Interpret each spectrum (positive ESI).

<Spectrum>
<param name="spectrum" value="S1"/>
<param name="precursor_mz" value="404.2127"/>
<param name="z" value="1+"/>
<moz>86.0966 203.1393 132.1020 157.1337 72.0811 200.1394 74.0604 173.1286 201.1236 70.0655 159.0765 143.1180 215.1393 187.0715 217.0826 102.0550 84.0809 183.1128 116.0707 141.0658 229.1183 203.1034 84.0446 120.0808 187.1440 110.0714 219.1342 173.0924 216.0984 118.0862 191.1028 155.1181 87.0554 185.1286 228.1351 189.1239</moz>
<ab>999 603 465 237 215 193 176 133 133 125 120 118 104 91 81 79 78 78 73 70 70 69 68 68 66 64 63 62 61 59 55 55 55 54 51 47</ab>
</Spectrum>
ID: Fragments with one fitting formula: 159.0765 C6H11N2O3+, 86.0966 C5H12N+, 74.0604 C3H8NO+, 72.0811 C4H10N+, 70.0655 C4H8N+. Formula: undetermined. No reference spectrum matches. Elutes at 0.6 min.

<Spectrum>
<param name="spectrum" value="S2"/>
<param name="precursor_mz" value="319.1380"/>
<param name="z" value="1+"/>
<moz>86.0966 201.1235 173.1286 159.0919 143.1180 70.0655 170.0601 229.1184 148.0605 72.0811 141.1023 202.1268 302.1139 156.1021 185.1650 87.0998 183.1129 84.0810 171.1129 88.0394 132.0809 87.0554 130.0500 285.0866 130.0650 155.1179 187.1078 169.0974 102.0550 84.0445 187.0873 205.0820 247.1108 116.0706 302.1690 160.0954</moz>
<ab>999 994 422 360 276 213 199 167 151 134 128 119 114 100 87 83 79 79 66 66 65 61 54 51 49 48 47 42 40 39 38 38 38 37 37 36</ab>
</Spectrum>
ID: Ion formula probably C15H19N4O4+. This spectrum alone may not be enough to confirm it. (p = 0.67). Elutes at 0.6 min.

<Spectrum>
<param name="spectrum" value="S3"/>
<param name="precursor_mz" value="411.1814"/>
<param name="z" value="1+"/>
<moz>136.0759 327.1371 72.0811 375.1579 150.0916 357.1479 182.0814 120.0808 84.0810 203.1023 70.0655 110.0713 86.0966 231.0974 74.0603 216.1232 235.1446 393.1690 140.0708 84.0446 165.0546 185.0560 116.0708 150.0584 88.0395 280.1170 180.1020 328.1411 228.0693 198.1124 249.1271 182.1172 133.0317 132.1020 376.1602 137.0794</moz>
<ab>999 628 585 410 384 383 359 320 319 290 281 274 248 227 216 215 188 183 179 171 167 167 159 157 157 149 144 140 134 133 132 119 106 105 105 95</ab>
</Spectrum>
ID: Precursor loses C6H10O5 to 249.1271. Fragments with one fitting formula: 86.0966 C5H12N+, 84.0810 C5H10N+, 74.0603 C3H8NO+, 72.0811 C4H10N+, 70.0655 C4H8N+. Formula: undetermined. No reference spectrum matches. Elutes at 0.6 min.

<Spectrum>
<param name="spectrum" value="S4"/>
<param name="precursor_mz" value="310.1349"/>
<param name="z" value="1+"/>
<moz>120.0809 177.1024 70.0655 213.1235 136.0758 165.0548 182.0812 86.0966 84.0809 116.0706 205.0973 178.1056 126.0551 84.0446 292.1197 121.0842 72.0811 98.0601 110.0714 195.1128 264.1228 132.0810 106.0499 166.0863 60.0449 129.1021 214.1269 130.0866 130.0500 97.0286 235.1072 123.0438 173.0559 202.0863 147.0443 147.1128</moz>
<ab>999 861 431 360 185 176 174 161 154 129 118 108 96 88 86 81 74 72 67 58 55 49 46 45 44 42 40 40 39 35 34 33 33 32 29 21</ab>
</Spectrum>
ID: Fragments with one fitting formula: 86.0966 C5H12N+, 84.0809 C5H10N+, 84.0446 C4H6NO+, 72.0811 C4H10N+, 70.0655 C4H8N+. Formula: undetermined. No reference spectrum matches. Elutes at 0.6 min.

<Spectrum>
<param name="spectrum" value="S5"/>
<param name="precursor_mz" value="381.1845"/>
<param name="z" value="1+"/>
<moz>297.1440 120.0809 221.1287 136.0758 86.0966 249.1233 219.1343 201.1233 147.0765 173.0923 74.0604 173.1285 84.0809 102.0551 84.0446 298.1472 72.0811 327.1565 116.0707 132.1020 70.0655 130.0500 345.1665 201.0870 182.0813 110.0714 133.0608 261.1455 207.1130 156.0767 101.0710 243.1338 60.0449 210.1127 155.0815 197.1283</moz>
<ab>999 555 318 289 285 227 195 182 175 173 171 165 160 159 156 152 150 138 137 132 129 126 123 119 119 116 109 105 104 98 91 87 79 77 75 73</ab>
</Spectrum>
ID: C15H29N2O9+; most likely C15H28N2O9 as [M+H]+. No structure assigned. This scan alone may not settle the call. (p = 0.72). Elutes at 0.6 min.

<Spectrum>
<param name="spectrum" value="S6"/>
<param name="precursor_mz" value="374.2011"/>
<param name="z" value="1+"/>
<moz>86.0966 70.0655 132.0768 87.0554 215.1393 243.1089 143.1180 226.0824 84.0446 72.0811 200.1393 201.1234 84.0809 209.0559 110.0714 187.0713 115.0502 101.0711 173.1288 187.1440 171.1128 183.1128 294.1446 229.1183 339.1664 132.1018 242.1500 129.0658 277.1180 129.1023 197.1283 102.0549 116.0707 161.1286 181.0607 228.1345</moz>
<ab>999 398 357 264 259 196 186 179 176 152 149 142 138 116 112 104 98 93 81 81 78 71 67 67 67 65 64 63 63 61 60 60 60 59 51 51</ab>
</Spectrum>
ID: Ion formula probably C15H28N5O6+. This scan alone may not settle the call. (p = 0.67). Elutes at 0.7 min.
Possible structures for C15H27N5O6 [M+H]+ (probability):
  6% Asn-Gln-Ile, CCC(C)C(NC(=O)C(CCC(N)=O)NC(=O)C(N)CC(N)=O)C(=O)O
  4% Asn-Gln-Leu, CC(C)CC(NC(=O)C(CCC(N)=O)NC(=O)C(N)CC(N)=O)C(=O)O
  90% not listed

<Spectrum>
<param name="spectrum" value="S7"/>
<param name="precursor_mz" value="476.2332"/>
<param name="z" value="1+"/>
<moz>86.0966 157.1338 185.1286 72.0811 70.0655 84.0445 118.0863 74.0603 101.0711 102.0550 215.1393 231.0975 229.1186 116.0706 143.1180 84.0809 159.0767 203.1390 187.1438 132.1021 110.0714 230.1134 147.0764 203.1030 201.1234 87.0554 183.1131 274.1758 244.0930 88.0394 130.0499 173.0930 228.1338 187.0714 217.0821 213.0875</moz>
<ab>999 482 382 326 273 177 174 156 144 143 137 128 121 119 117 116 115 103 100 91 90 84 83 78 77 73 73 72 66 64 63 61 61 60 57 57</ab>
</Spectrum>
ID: Fragments with one fitting formula: 118.0863 C5H12NO2+, 86.0966 C5H12N+, 84.0445 C4H6NO+, 72.0811 C4H10N+, 70.0655 C4H8N+. Formula: undetermined. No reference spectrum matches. Elutes at 0.6 min.

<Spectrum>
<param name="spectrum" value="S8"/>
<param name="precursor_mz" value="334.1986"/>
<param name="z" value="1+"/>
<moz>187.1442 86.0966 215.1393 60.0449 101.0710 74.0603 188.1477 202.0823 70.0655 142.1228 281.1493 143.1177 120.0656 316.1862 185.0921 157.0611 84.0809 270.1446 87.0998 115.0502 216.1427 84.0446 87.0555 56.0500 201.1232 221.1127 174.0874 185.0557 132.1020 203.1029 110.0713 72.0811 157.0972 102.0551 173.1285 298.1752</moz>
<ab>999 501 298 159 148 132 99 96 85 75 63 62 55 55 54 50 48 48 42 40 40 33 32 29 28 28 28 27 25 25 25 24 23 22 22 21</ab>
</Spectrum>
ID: [M+H]+ of C14H27N3O6; a weak lead is Leu-Thr-Thr, CC(C)CC(N)C(=O)NC(C(=O)NC(C(=O)O)C(C)O)C(C)O or something close to it. (p = 0.51). Elutes at 0.6 min.
Possible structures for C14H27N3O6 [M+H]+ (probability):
  28% Leu-Thr-Thr, CC(C)CC(N)C(=O)NC(C(=O)NC(C(=O)O)C(C)O)C(C)O
  8% Ile-Thr-Thr, CCC(C)C(N)C(=O)NC(C(=O)NC(C(=O)O)C(C)O)C(C)O
  64% not listed

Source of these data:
Organism or sample type: Mus musculus
Mass spectrometer: QExactive
Strain: DBA/2J
Time: 1 week
Material: feces
Study: Mouse Paroxetine administration
